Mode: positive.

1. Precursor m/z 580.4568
x=107.047 y=200; x=163.109 y=170; x=190.121 y=199 (C12H16NO+); x=192.137 y=310 (C12H18NO+); x=216.100 y=174; x=220.095 y=378; x=236.127 y=199 (C13H18NO3+); x=262.106 y=373 (C14H16NO4+); x=264.122 y=999 (C14H18NO4+); x=265.130 y=154 (C14H19NO4+•)
What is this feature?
Best ion formula, uncertain: C34H62NO6+. This ion alone may not settle the call. (p = 0.64). Retention time: 8.9 min.

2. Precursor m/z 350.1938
x=167.993 y=999 (C7H6NS2+ loss of C13H26); x=168.989 y=244; x=264.884 y=72; x=282.151 y=73; x=350.189 y=103
Annotation?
Best ion formula, uncertain: C20H32NS2+. This scan alone may not settle the call. (p = 0.59). Retention time: 9.0 min.
Ranked candidates for C20H31NS2 [M+H]+: 2-(2-pentyloctylsulfanyl)-1,3-benzothiazole, CCCCCCC(CCCCC)CSc1nc2ccccc2s1, p=0.14; not listed, p=0.86

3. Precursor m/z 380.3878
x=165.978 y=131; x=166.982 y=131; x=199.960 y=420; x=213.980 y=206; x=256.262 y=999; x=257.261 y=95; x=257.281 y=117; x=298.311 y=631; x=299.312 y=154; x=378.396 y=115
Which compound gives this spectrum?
Composition C25H50NO+; not identified further. This scan alone may not settle the call. Retention time: 9.1 min.

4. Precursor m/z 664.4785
x=278.141 y=180 (C15H20NO4+); x=303.232 y=230 (C20H31O2+); x=334.201 y=157 (C19H28NO4+); x=380.199 y=198; x=436.263 y=139; x=492.328 y=209; x=552.353 y=770 (C30H50NO8+ loss of C8H16); x=553.369 y=162; x=622.030 y=145; x=664.477 y=999 (C38H66NO8+ (precursor))
Which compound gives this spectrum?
Best ion formula, uncertain: C38H66NO8+. This scan alone may not settle the call. (p = 0.76). Retention time: 9.1 min.

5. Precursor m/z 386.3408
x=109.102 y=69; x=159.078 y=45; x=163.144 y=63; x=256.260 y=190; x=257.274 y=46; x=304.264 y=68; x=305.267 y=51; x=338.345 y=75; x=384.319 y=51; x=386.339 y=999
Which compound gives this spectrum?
Best ion formula, uncertain: C26H44NO+. This scan alone may not settle the call. Retention time: 8.3 min.

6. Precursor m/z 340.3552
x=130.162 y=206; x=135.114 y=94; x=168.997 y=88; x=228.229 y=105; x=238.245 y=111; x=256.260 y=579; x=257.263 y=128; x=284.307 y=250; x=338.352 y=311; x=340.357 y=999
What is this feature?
Best ion formula, uncertain: C22H46NO+. This scan alone may not settle the call. Some main peaks are unassigned, so the spectrum may be mixed. Retention time: 8.8 min.

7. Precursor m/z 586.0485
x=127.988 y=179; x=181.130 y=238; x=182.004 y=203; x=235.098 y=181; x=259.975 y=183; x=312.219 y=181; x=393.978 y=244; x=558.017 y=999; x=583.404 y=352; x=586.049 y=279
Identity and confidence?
Losses from the precursor: C2H4 to 558.017. Retention time: 9.0 min.

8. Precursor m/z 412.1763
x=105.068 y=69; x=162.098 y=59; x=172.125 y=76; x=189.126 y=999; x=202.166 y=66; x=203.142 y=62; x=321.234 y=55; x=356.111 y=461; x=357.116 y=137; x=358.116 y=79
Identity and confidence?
Reads as metal adduct ion. (p = 0.54). Retention time: 8.3 min.

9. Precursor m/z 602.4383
x=125.059 y=35 (C7H9O2+); x=184.884 y=38; x=378.190 y=45 (C18H29NNaO6+); x=488.298 y=63 (C26H43NNaO6+ loss of C8H18); x=490.312 y=225 (C26H45NNaO6+ loss of C8H16); x=490.530 y=32; x=491.331 y=143 (C27H48NaO6+ loss of C7H13N); x=492.316 y=39; x=600.421 y=302; x=602.439 y=999 (C34H61NNaO6+ (precursor))
What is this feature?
Best ion formula, uncertain: C34H61NNaO6+. (p = 0.57). Retention time: 8.9 min.

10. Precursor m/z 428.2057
x=163.107 y=161; x=173.142 y=149; x=191.144 y=857 (C13H19O+); x=192.146 y=157; x=205.155 y=204; x=260.022 y=649 (C13H10NOS2+ loss of C12H24); x=316.083 y=682 (C17H18NOS2+ loss of C8H16); x=372.146 y=368 (C21H26NOS2+ loss of C4H8); x=373.145 y=304; x=428.211 y=999 (C25H34NOS2+ (precursor))
Which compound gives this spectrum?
Likely formula C25H33NOS2 ([M+H]+, ion C25H34NOS2+). This scan alone may not settle the call. (p = 0.90). Retention time: 8.6 min.

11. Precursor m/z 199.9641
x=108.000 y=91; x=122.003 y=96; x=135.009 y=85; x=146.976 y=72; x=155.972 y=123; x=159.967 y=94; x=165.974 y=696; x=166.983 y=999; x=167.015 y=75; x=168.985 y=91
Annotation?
Best ion formula, uncertain: C7H6NS3+. This scan alone may not settle the call. Some main peaks are unassigned, so the spectrum may be mixed. Retention time: 8.7 min.

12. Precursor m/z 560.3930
x=177.086 y=84; x=181.121 y=83 (C9H18NaO2+); x=197.080 y=81; x=208.130 y=79 (C10H19NNaO2+); x=236.128 y=183 (C13H18NO3+); x=336.134 y=89; x=448.266 y=300 (C23H39NNaO6+ loss of C8H16); x=449.268 y=96; x=558.373 y=77; x=560.389 y=999 (C31H55NNaO6+ (precursor))
Annotation?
Likely formula C31H55NO6 ([M+Na]+, ion C31H55NNaO6+). This scan alone may not settle the call. (p = 0.75). Retention time: 8.3 min.

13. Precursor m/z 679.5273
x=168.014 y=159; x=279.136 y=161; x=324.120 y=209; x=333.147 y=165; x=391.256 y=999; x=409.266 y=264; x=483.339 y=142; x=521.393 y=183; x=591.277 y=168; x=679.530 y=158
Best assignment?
No annotation. Retention time: 9.0 min.

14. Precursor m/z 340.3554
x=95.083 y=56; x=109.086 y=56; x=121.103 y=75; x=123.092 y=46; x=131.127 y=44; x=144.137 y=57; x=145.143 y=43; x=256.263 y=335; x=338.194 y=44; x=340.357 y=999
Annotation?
Best ion formula, uncertain: C22H46NO+. This scan alone may not settle the call. Retention time: 9.0 min.

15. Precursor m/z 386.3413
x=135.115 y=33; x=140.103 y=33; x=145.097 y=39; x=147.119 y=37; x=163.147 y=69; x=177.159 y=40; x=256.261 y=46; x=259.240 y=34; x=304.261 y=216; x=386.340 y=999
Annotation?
Best ion formula, uncertain: C26H44NO+. Retention time: 8.4 min.

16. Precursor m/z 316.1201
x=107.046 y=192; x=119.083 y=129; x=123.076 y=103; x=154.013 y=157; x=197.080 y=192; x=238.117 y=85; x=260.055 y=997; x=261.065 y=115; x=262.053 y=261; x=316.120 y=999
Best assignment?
Composition C17H19ClN3O+; not identified further. This scan alone may not settle the call. Some main peaks are unassigned, so the spectrum may be mixed. Retention time: 8.2 min.

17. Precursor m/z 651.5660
x=115.086 y=999 (C5H11N2O+); x=237.218 y=169; x=351.301 y=522 (C21H39N2O2+); x=352.294 y=430; x=353.286 y=125 (C25H37O+); x=369.305 y=365; x=370.297 y=145 (C21H40NO4+); x=387.317 y=194; x=397.338 y=227; x=651.562 y=343 (C39H75N2O5+ (precursor))
Best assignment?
Likely formula C39H74N2O5 ([M+H]+, ion C39H75N2O5+). Class: Carboxylic acids and derivatives. This scan alone may not settle the call. (p = 0.91). Retention time: 8.2 min.
Ranked candidates for C39H74N2O5 [M+H]+: CCCCCCCCC=CCCCCCCCC(=O)OC(CCCCCCCCCCCCC)CC(=O)NC(CCCN)C(=O)O (in silico), p=0.08; CCCCCCCCC=CCCCCCCCC(=O)OC(CCCCCCCC)CCCCCCC(=O)NC(CCCN)C(=O)O, p=0.06; not listed, p=0.86

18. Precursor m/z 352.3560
x=116.106 y=26; x=165.978 y=77; x=166.983 y=126; x=172.166 y=20; x=199.967 y=261; x=200.974 y=22; x=270.280 y=999 (C17H36NO+ loss of C6H10); x=271.280 y=237; x=273.287 y=19; x=352.360 y=176 (C23H46NO+ (precursor))
What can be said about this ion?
[M+H]+ of C23H45NO; a weak lead is N-cyclohexylheptadecanamide, CCCCCCCCCCCCCCCCC(=O)NC1CCCCC1 or something close to it. This scan alone may not settle the call. (p = 0.50). Retention time: 8.5 min.
Ranked candidates for C23H45NO [M+H]+: N-cyclohexylheptadecanamide, CCCCCCCCCCCCCCCCC(=O)NC1CCCCC1, p=0.31; CCCCCCCCCCCCCCCC(=O)N(C)C1CCCCC1 (in silico), p=0.04; not listed, p=0.65

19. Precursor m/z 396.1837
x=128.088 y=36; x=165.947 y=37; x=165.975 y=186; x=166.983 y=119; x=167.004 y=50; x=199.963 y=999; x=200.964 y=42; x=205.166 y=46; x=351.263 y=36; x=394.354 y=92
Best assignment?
Best ion formula, uncertain: C21H34NS3+. This scan alone may not settle the call. Retention time: 9.1 min.

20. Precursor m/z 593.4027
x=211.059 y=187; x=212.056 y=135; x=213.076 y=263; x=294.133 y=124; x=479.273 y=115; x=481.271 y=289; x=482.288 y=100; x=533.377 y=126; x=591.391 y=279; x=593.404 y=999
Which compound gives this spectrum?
Composition C32H58NaO8+; not identified further. This scan alone may not settle the call. Retention time: 8.7 min.

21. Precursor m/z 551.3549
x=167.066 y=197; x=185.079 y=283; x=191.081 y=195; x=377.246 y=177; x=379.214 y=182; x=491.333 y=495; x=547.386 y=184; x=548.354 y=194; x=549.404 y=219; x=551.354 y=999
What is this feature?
Best ion formula, uncertain: C29H52NaO8+. This scan alone may not settle the call. Retention time: 8.2 min.

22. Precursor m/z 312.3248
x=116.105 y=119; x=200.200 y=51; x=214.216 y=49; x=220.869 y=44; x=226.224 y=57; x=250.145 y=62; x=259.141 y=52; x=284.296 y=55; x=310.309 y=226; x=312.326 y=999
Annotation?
Best ion formula, uncertain: C20H42NO+. Retention time: 8.2 min.

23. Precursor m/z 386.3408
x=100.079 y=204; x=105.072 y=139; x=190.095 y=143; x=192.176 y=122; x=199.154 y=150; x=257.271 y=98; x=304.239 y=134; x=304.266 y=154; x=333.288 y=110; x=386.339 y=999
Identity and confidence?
Best ion formula, uncertain: C26H44NO+. This scan alone may not settle the call. Retention time: 8.4 min.

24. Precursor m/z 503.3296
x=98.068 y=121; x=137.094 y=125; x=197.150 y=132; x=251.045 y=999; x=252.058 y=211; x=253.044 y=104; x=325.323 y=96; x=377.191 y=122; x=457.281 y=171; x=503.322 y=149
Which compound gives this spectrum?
Best ion formula, uncertain: C30H48O4P+. This scan alone may not settle the call. Retention time: 8.9 min.

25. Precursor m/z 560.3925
x=181.121 y=112 (C9H18NaO2+); x=208.132 y=86; x=236.129 y=84 (C13H18NO3+); x=251.039 y=150; x=334.122 y=114; x=446.253 y=205 (C23H37NNaO6+ loss of C8H18); x=448.269 y=450 (C23H39NNaO6+ loss of C8H16); x=449.280 y=172; x=558.380 y=485; x=560.394 y=999 (C31H55NNaO6+ (precursor))
What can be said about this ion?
Likely formula C31H55NO6 ([M+Na]+, ion C31H55NNaO6+). This scan alone may not settle the call. (p = 0.77). Retention time: 8.3 min.

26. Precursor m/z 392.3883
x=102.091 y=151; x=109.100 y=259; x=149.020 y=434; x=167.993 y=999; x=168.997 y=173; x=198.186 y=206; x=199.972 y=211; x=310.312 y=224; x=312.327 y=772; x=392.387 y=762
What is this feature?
Best ion formula, uncertain: C26H50NO+. This scan alone may not settle the call. Some main peaks are unassigned, so the spectrum may be mixed. Retention time: 9.0 min.

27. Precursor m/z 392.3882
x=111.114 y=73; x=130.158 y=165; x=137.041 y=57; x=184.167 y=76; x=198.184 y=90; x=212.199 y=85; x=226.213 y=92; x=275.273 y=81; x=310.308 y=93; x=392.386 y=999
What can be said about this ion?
Composition C26H50NO+; not identified further. Retention time: 8.9 min.

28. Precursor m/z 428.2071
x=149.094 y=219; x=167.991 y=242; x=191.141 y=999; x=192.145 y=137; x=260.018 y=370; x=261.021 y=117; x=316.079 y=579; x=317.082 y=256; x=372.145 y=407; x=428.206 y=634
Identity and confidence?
Best ion formula, uncertain: C25H34NOS2+. This scan alone may not settle the call. Some main peaks are unassigned, so the spectrum may be mixed. Retention time: 8.6 min.

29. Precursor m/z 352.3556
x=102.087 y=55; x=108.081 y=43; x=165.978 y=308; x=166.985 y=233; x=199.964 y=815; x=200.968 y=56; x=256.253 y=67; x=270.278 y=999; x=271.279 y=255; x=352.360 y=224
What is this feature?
Likely formula C23H45NO ([M+H]+, ion C23H46NO+). Some main peaks are unassigned, so the spectrum may be mixed. Retention time: 8.5 min.

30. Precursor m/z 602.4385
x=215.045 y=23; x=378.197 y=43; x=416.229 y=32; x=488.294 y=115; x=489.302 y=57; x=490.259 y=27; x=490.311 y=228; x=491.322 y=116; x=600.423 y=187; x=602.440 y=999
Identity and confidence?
Best ion formula, uncertain: C34H61NNaO6+. Retention time: 8.9 min.

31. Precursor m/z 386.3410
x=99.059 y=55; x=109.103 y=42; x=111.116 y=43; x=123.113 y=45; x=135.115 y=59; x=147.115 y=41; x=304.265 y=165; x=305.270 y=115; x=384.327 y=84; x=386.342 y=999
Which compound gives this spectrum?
Best ion formula, uncertain: C26H44NO+. Retention time: 8.3 min.

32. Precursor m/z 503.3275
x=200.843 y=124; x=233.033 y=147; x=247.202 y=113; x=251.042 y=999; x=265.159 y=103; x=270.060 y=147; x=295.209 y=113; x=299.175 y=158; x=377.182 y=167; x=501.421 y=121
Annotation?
Best ion formula, uncertain: C30H48O4P+. This scan alone may not settle the call. Some main peaks are unassigned, so the spectrum may be mixed. Retention time: 8.9 min.

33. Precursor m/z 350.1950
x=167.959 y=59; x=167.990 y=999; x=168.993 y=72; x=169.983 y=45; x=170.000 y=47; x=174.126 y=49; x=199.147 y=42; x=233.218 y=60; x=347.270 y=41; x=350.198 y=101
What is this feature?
Best ion formula, uncertain: C20H32NS2+. This scan alone may not settle the call. Retention time: 9.1 min.

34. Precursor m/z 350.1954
x=149.103 y=65; x=167.993 y=999 (C7H6NS2+ loss of C13H26); x=168.994 y=71; x=169.013 y=43; x=169.988 y=67; x=238.131 y=75; x=241.081 y=54; x=261.028 y=23; x=270.271 y=67
What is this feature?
Best ion formula, uncertain: C20H32NS2+. This scan alone may not settle the call. (p = 0.72). Retention time: 9.1 min.
Ranked candidates for C20H31NS2 [M+H]+: 2-(2-pentyloctylsulfanyl)-1,3-benzothiazole, CCCCCCC(CCCCC)CSc1nc2ccccc2s1, p=0.17; not listed, p=0.83

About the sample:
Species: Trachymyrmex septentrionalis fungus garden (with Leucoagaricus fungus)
Instrument: maXis
Setting: North Carolina (colony collection site)
Latitude and longitude as deposited: 34.39 N, 79.00 W
Health: healthy
Method: UPLC C18 reversed phase, maXis Q-TOF, ESI positive
Material: fungus garden
Extract: dichloromethane-methanol 2:1
Project: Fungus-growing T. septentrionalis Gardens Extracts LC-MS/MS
